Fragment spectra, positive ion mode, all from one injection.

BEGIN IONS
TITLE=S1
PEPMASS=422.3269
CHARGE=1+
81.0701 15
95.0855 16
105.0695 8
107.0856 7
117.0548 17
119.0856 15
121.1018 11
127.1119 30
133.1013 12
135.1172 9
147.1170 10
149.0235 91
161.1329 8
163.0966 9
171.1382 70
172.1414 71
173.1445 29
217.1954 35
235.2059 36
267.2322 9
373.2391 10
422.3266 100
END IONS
Best ion formula, uncertain: C25H44NO4+. This scan alone may not settle the call. Confidence 0.79. Retention time: 11.0 min.
Fragment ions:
- 422.3266: C25H44NO4+ precursor
- 267.2322: C17H31O2+ (C8H13NO2 lost)
- 235.2059: C16H27O+ (C9H17NO3 lost)
- 217.1954: C16H25+
- 171.1382: C10H19O2+
- 163.0966: C7H15O4+
- 161.1329: C12H17+
- 149.0235: C8H5O3+
- 147.1170: C11H15+
- 135.1172: C10H15+
- 133.1013: C10H13+
- 127.1119: C8H15O+
- 121.1018: C9H13+
- 119.0856: C9H11+
- 117.0548: C5H9O3+
- 107.0856: C8H11+
- 105.0695: C8H9+
- 95.0855: C7H11+
- 81.0701: C6H9+

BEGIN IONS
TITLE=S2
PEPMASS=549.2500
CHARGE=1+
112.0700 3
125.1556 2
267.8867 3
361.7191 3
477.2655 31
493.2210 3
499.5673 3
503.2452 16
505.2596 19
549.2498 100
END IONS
Tentatively C=Cc1c(C)c2cc3nc4c5c6nc(cc7[nH]c(cc1[nH]2)c(C)c7CC)C(C)=C6C(=O)OC5(O)C(=O)CCC4C3C or a related isomer (C33H32N4O4, [M+H]+). Likely class: Tetrapyrroles and derivatives. Confidence 0.50. Retention time: 11.3 min.
Structure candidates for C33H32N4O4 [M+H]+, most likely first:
- C=Cc1c(C)c2cc3nc4c5c6nc(cc7[nH]c(cc1[nH]2)c(C)c7CC)C(C)=C6C(=O)OC5(O)C(=O)CCC4C3C: 0.35
- C=CC1=C(C)c2cc3[nH]c(c4c5[nH]c(cc6nc(cc1n2)C(C)=C6CC)c(C)c5C(=O)OC4=O)C(CCC=O)C3C (in silico): 0.04
- none of these: 0.61
Fragment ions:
- 549.2498: C33H33N4O4+ precursor
- 505.2596: C32H33N4O2+ (CO2 lost)
- 503.2452: C32H31N4O2+ (CH2O2 lost)
- 477.2655: C31H33N4O+ (C2O3 lost)

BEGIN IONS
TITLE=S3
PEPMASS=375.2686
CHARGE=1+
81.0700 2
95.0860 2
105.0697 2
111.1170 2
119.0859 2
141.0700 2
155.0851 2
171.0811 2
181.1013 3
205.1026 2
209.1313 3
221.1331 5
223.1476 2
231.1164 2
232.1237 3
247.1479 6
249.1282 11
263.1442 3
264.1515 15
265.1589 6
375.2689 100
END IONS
Best ion formula, uncertain: C27H35O+. Confidence 0.79. Retention time: 12.0 min.
Fragment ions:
- 375.2689: C27H35O+ precursor
- 265.1589: C19H21O+ (C8H14 lost)
- 264.1515: C19H20O+•
- 263.1442: C19H19O+ (C8H16 lost)
- 249.1282: C18H17O+ (C9H18 lost)
- 247.1479: C19H19+ (C8H16O lost)
- 231.1164: C18H15+ (C9H20O lost)
- 223.1476: C17H19+ (C10H16O lost)
- 221.1331: C17H17+ (C10H18O lost)
- 181.1013: C14H13+ (C13H22O lost)
- 171.0811: C12H11O+
- 155.0851: C12H11+
- 141.0700: C11H9+
- 119.0859: C9H11+
- 111.1170: C8H15+
- 105.0697: C8H9+
- 95.0860: C7H11+
- 81.0700: C6H9+

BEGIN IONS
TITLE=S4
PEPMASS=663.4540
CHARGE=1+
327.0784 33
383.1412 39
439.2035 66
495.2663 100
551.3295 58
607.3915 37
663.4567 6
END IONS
Likely Tris(2,4-di-tert-butylphenyl)phosphate, CC(C)(C)c1ccc(OP(=O)(Oc2ccc(C(C)(C)C)cc2C(C)(C)C)Oc2ccc(C(C)(C)C)cc2C(C)(C)C)c(C(C)(C)C)c1 (C42H63O4P, [M+H]+). Likely class: Organic phosphoric acids and derivatives. Confidence 0.77. Retention time: 12.2 min.
Structure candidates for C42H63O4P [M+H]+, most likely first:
- Tris(2,4-di-tert-butylphenyl)phosphate, CC(C)(C)c1ccc(OP(=O)(Oc2ccc(C(C)(C)C)cc2C(C)(C)C)Oc2ccc(C(C)(C)C)cc2C(C)(C)C)c(C(C)(C)C)c1: 0.77
- tris(3,5-ditert-butylphenyl) phosphate, CC(C)(C)c1cc(OP(=O)(Oc2cc(C(C)(C)C)cc(C(C)(C)C)c2)Oc2cc(C(C)(C)C)cc(C(C)(C)C)c2)cc(C(C)(C)C)c1: 0.04
- none of these: 0.19
Fragment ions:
- 663.4567: C42H64O4P+ precursor
- 607.3915: C38H56O4P+ (C4H8 lost)
- 551.3295: C34H48O4P+ (C8H16 lost)
- 495.2663: C30H40O4P+ (C12H24 lost)
- 439.2035: C26H32O4P+
- 383.1412: C22H24O4P+
- 327.0784: C18H16O4P+

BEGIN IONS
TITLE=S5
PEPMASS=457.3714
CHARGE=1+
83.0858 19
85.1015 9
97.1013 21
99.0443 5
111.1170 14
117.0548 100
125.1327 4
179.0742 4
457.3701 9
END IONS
Tentative formulas, best first: C27H53O3S+, score 0.61. If right, neutral C27H52O3S, [M+H]+. Assuming C27H53O3S+: fragments: 179.0742 C7H15O3S+, 125.1327 C9H17+, 117.0548 C5H9O3+, 111.1170 C8H15+, 99.0443 C5H7O2+, 97.1013 C7H13+, 85.1015 C6H13+, 83.0858 C6H11+. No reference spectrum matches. Retention time: 13.0 min.

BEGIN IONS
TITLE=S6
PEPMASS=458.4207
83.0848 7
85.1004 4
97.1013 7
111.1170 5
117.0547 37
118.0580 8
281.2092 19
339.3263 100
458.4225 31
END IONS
Best ion formula, uncertain: C27H56NO4+. Confidence 0.69. Retention time: 13.0 min.
Fragment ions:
- 458.4225: C27H56NO4+ precursor
- 339.3263: C22H43O2+ (C5H13NO2 lost)
- 117.0547: C5H9O3+
- 111.1170: C8H15+
- 97.1013: C7H13+
- 85.1004: C6H13+
- 83.0848: C6H11+

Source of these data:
Source given for the study: Ocean Environmental Samples
MS platform: Q Exactive
Method: Q Exactive LC-MS
Data set: 220420 PlumesBlooms EnvMetabOrbi
